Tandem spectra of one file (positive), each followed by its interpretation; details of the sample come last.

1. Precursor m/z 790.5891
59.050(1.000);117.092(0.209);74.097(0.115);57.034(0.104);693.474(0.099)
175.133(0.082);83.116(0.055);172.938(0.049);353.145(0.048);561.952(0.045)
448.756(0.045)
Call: [M+NH4]+ of C39H80O14, probably CC(O)COC(C)COC(C)COC(C)COC(C)COC(C)COC(C)COC(C)COC(C)COC(C)COC(C)COC(C)COC(C)CO. Estimated probability 0.74. tR 579 s.
Peaks: m/z 353.145 C14H25O10+; m/z 175.133 C9H19O3+; m/z 117.092 C6H13O2+; m/z 59.050 C3H7O+; m/z 57.034 C3H5O+
Chance of each structure for C39H80O14 [M+NH4]+: CC(O)COC(C)COC(C)COC(C)COC(C)COC(C)COC(C)COC(C)COC(C)COC(C)COC(C)COC(C)COC(C)CO (0.74); not listed (0.26)

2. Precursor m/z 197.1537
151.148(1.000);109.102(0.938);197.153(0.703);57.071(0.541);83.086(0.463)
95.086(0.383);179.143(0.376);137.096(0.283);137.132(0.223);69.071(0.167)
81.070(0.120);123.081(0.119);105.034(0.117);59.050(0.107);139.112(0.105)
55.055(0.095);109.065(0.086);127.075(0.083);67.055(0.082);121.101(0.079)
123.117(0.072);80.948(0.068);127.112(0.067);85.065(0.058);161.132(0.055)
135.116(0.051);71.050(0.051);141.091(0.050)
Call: Ion C12H21O2+, likely [M+H]+ of C12H20O2; structure open. Estimated probability 0.80. tR 579 s.
Peaks: m/z 197.153 C12H21O2+ (precursor); m/z 179.143 C12H19O+ loss of H2O; m/z 161.132 C12H17+ loss of 2 H2O; m/z 151.148 C11H19+ loss of CH2O2; m/z 141.091 C8H13O2+ loss of C4H8; m/z 139.112 C9H15O+ loss of C3H6O; m/z 137.132 C10H17+ loss of C2H4O2; m/z 137.096 C9H13O+ loss of C3H8O; m/z 135.116 C10H15+ loss of C2H6O2; m/z 127.112 C8H15O+ loss of C4H6O; m/z 127.075 C7H11O2+ loss of C5H10; m/z 123.117 C9H15+ loss of C3H6O2; m/z 123.081 C8H11O+ loss of C4H10O; m/z 121.101 C9H13+ loss of C3H8O2; m/z 109.102 C8H13+ loss of C4H8O2; m/z 109.065 C7H9O+ loss of C5H12O; m/z 95.086 C7H11+ loss of C5H10O2; m/z 85.065 C5H9O+ loss of C7H12O; m/z 83.086 C6H11+ loss of C6H10O2; m/z 81.070 C6H9+ loss of C6H12O2; m/z 71.050 C4H7O+ loss of C8H14O; m/z 69.071 C5H9+ loss of C7H12O2; m/z 67.055 C5H7+ loss of C7H14O2; m/z 59.050 C3H7O+ loss of C9H14O; m/z 57.071 C4H9+ loss of C8H12O2; m/z 55.055 C4H7+ loss of C8H14O2

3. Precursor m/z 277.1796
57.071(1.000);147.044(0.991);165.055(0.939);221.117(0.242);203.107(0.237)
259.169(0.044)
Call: [M+H]+ of C17H24O3, probably 3,5-Di-tert-butyl-4-hydroxycinnamic acid, (E)-, CC(C)(C)c1cc(C=CC(=O)O)cc(C(C)(C)C)c1O. Likely class: Cinnamic acids and derivatives. Estimated probability 0.71. tR 582 s.
Peaks: m/z 259.169 C17H23O2+ loss of H2O; m/z 221.117 C13H17O3+ from *c1cc(C=CC(=O)O)cc(C(C)(C)C)c1O; m/z 203.107 C13H15O2+ loss of C4H10O; m/z 165.055 C9H9O3+ loss of C8H16; m/z 147.044 C9H7O2+ coumaroyl acylium; m/z 57.071 C4H9+ from *C(C)(C)C
Chance of each structure for C17H24O3 [M+H]+: 3,5-Di-tert-butyl-4-hydroxycinnamic acid, (E)-, CC(C)(C)c1cc(C=CC(=O)O)cc(C(C)(C)C)c1O (0.71); 6,8-ditert-butyl-2-hydroxy-2,3-dihydrochromen-4-one, CC(C)(C)c1cc2c(c(C(C)(C)C)c1)OC(O)CC2=O (0.04); not listed (0.25)

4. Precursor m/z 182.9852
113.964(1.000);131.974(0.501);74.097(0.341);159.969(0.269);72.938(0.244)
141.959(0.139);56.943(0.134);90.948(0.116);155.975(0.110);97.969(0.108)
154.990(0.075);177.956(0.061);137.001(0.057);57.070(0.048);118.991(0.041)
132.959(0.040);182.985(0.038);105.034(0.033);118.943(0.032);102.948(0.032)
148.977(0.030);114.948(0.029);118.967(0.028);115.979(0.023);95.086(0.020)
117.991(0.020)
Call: Likely inorganic or metal-containing ion. Estimated probability 0.80. tR 577 s.

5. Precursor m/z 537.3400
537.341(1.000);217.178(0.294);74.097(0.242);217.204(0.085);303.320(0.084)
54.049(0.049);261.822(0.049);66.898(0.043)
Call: Best ion formula, uncertain: C28H50NaO8+. Another ion of the same compound would help confirm this. tR 575 s.

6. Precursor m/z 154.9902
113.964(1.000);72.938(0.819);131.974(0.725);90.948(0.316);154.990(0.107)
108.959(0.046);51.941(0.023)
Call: Likely inorganic or metal-containing ion. Estimated probability 0.80. tR 578 s.

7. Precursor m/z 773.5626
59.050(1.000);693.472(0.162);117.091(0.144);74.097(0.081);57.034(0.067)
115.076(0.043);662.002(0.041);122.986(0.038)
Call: [M+H]+ of C39H80O14, probably CC(O)COC(C)COC(C)COC(C)COC(C)COC(C)COC(C)COC(C)COC(C)COC(C)COC(C)COC(C)COC(C)CO. Estimated probability 0.76. tR 578 s.
Peaks: m/z 117.091 C6H13O2+; m/z 115.076 C6H11O2+; m/z 59.050 C3H7O+; m/z 57.034 C3H5O+
Chance of each structure for C39H80O14 [M+H]+: CC(O)COC(C)COC(C)COC(C)COC(C)COC(C)COC(C)COC(C)COC(C)COC(C)COC(C)COC(C)COC(C)CO (0.76); not listed (0.24)

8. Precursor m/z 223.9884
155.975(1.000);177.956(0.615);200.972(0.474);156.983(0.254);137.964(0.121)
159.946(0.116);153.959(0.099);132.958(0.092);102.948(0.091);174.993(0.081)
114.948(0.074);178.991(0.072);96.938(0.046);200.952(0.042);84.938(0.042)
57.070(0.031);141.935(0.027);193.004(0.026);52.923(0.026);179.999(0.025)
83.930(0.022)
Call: Likely inorganic or metal-containing ion. Estimated probability 0.80. tR 577 s.

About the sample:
Source given for the study: environmental samples
Instrument: Q Exactive
Method: LC-MS/MS positive mode, Q Exactive
Setting: shipboard incubation experiment
Material: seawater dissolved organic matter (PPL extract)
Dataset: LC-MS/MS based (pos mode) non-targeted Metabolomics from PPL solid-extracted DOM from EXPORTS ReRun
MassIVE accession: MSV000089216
